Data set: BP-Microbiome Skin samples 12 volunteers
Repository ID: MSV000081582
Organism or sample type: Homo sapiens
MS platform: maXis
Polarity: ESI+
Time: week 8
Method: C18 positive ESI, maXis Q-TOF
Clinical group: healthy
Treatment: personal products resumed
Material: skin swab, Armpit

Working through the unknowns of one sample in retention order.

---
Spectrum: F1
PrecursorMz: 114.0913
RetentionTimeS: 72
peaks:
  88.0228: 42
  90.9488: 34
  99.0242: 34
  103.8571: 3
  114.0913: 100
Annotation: Composition C6H12NO+; not identified further.

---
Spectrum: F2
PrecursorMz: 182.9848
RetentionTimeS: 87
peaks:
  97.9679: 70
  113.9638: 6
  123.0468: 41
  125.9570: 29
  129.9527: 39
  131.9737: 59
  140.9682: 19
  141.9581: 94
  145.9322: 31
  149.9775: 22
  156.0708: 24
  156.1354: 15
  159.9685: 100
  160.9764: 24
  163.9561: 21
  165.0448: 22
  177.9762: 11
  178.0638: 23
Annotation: Reads as inorganic or metal-containing ion. This scan alone may not settle the call.

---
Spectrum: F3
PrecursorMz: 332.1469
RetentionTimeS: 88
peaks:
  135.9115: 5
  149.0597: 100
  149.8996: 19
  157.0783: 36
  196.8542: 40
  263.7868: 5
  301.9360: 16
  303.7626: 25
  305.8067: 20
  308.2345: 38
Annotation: Best ion formula, uncertain: C18H22NO5+. This scan alone may not settle the call. Some main peaks are unassigned, so the spectrum may be mixed.

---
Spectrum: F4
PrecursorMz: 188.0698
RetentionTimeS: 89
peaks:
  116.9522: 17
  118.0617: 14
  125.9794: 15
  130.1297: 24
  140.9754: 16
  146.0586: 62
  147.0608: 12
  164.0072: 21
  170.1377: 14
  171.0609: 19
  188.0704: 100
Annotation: Best ion formula, uncertain: C11H10NO2+.

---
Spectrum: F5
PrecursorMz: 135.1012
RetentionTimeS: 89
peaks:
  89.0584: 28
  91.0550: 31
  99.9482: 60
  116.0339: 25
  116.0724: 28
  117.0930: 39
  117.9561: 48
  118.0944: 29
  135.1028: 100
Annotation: Best ion formula, uncertain: C6H15O3+. Some main peaks are unassigned, so the spectrum may be mixed.

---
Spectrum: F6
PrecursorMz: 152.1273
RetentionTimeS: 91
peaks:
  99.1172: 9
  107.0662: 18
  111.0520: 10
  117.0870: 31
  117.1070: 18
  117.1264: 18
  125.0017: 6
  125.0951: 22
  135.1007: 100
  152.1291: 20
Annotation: Composition C6H18NO3+; not identified further. This scan alone may not settle the call.

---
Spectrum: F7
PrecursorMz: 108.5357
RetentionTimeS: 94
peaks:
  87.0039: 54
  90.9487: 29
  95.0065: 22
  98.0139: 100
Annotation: Reads as inorganic or metal-containing ion. This scan alone may not settle the call.

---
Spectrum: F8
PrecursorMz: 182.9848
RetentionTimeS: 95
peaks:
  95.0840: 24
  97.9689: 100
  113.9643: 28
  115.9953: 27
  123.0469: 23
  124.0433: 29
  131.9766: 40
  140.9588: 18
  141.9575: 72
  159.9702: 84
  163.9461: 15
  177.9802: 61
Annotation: Reads as inorganic or metal-containing ion.

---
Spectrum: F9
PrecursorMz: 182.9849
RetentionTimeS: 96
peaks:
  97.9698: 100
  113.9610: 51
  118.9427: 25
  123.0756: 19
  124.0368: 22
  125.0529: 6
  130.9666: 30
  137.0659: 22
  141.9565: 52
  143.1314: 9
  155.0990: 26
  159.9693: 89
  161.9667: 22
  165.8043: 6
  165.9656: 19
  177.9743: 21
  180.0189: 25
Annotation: Reads as inorganic or metal-containing ion. This scan alone may not settle the call.

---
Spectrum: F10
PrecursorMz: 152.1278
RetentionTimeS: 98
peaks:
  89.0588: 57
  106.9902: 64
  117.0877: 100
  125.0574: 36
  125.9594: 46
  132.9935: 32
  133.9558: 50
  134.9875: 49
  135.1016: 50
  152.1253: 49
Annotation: Composition C6H18NO3+; not identified further. This scan alone may not settle the call.

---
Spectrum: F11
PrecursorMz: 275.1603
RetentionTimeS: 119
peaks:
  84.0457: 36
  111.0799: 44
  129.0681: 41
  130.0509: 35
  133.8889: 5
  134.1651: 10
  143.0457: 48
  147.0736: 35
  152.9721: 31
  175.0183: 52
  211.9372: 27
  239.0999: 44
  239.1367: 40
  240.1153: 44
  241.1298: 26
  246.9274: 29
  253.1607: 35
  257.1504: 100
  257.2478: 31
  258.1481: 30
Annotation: Best ion formula, uncertain: C12H23N2O5+. This scan alone may not settle the call.

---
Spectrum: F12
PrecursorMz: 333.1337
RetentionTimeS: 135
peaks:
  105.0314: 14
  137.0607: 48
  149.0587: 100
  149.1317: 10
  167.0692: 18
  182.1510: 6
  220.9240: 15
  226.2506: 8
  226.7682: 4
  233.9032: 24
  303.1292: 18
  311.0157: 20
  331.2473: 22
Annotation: Best ion formula, uncertain: C18H21O6+. This scan alone may not settle the call.
Fragment ions: 137.0607 = C8H9O2+ | 149.0587 = C9H9O2+ | 149.1317 = C11H17+ | 167.0692 = C9H11O3+

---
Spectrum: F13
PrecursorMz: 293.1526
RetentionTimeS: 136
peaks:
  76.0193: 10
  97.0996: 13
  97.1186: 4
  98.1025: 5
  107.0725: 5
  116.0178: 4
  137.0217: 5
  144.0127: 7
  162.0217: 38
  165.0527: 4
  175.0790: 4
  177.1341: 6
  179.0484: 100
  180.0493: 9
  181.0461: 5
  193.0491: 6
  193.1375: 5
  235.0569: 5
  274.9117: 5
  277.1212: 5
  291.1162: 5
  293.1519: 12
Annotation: Likely S-(1-hydroxy-3-methylhexan-3-yl)-cysteinylglycine, CCCC(C)(CCO)SCC(N)C(=O)NCC(=O)O or a close isomer (C12H24N2O4S, [M+H]+).
Fragment ions: 97.0996 = C7H13+ | 116.0178 = C4H6NOS+ | 137.0217 = C7H5O3+ | 144.0127 = C5H6NO2S+ | 162.0217 = C5H8NO3S+ | 175.0790 = C8H15O2S+ | 179.0484 = C5H11N2O3S+ | 193.1375 = C8H21N2OS+ | 277.1212 = C11H21N2O4S+ | 293.1519 = precursor
Possible structures for C12H24N2O4S [M+H]+ (probability): S-(1-hydroxy-3-methylhexan-3-yl)-cysteinylglycine, CCCC(C)(CCO)SCC(N)C(=O)NCC(=O)O (70%) | other (30%)

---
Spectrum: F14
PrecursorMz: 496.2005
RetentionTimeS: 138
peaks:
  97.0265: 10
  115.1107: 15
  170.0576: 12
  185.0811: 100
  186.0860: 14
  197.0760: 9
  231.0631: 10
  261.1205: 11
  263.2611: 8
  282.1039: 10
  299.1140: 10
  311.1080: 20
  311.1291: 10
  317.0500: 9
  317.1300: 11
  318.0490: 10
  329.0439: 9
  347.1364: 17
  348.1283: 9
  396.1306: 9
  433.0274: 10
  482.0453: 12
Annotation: Ion C20H34NO13+, likely [M+NH4]+ of C20H30O13; structure open. This scan alone may not settle the call.
Fragment ions: 115.1107 = C7H15O+ | 185.0811 = C9H13O4+ | 231.0631 = C13H11O4+ | 299.1140 = C14H19O7+ | 348.1283 = C14H22NO9+ | 396.1306 = C18H22NO9+

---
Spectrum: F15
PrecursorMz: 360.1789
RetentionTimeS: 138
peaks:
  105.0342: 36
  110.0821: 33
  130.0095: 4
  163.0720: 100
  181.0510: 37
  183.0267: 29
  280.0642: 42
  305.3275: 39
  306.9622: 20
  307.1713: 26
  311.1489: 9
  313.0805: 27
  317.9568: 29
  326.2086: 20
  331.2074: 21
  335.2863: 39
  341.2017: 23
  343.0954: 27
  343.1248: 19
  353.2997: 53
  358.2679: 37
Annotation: Best ion formula, uncertain: C20H26NO5+. This scan alone may not settle the call. Some main peaks are unassigned, so the spectrum may be mixed.

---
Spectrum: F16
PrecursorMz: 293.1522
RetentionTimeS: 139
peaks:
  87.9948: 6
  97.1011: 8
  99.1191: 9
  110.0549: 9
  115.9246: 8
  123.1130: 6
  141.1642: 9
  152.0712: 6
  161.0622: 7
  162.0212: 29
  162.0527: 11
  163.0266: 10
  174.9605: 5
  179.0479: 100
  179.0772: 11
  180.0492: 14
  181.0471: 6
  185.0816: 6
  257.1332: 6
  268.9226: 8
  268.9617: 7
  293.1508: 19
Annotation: [M+H]+ of C12H24N2O4S; a weak lead is S-(1-hydroxy-3-methylhexan-3-yl)-cysteinylglycine, CCCC(C)(CCO)SCC(N)C(=O)NCC(=O)O or something close to it.
Fragment ions: 97.1011 = C7H13+ | 141.1642 = C10H21+ | 152.0712 = C8H10NO2+ | 161.0622 = C7H13O2S+ | 162.0212 = C5H8NO3S+ | 179.0479 = C5H11N2O3S+ | 185.0816 = C9H13O4+ | 257.1332 = C12H21N2O2S+ | 293.1508 = precursor
Possible structures for C12H24N2O4S [M+H]+ (probability): S-(1-hydroxy-3-methylhexan-3-yl)-cysteinylglycine, CCCC(C)(CCO)SCC(N)C(=O)NCC(=O)O (68%) | other (32%)

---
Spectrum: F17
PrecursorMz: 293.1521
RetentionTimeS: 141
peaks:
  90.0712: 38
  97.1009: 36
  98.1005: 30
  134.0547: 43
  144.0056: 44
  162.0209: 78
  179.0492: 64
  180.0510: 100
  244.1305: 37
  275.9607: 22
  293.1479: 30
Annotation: Best ion formula, uncertain: C12H25N2O4S+. This scan alone may not settle the call. Some main peaks are unassigned, so the spectrum may be mixed.

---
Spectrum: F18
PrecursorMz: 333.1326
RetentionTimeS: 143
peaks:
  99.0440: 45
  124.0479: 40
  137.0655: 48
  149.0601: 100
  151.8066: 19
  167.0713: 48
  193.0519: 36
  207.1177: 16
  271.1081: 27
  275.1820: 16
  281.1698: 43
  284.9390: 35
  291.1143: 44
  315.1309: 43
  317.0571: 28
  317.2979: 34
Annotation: Best ion formula, uncertain: C18H21O6+. This scan alone may not settle the call. Some main peaks are unassigned, so the spectrum may be mixed.

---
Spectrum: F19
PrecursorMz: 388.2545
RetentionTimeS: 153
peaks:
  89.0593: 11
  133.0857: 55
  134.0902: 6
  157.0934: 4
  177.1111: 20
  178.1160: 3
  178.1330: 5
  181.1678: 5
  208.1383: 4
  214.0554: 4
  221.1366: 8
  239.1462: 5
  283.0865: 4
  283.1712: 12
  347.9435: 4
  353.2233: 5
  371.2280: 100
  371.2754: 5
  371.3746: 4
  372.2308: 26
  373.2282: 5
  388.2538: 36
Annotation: Likely Octaethylene glycol, OCCOCCOCCOCCOCCOCCOCCOCCO (C16H34O9, [M+NH4]+). This scan alone may not settle the call.
Fragment ions: 89.0593 = C4H9O2+ (piece *CCOCCO) | 133.0857 = C6H13O3+ (piece *CCOCCOCCO) | 177.1111 = C8H17O4+ (piece *CCOCCOCCOCCO) | 371.2280 = C16H35O9+ | 388.2538 = precursor
Possible structures for C16H34O9 [M+NH4]+ (probability): Octaethylene glycol, OCCOCCOCCOCCOCCOCCOCCOCCO (78%) | other (22%)

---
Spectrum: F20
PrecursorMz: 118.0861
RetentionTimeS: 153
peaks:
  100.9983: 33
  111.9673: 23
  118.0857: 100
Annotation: Best ion formula, uncertain: C5H12NO2+. This scan alone may not settle the call.

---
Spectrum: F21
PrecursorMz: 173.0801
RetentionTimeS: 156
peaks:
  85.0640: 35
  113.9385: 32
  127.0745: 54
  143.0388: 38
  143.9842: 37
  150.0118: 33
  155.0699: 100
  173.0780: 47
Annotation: Best ion formula, uncertain: C8H13O4+.
Fragment ions: 85.0640 = C5H9O+ | 127.0745 = C7H11O2+ | 155.0699 = C8H11O3+

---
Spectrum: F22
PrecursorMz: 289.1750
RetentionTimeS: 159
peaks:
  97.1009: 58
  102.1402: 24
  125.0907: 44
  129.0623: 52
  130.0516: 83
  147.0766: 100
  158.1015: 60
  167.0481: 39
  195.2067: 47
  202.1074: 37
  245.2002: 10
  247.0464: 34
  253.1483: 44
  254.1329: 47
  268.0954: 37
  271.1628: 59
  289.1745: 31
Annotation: Ion C13H25N2O5+, likely [M+H]+ of C13H24N2O5; structure open.
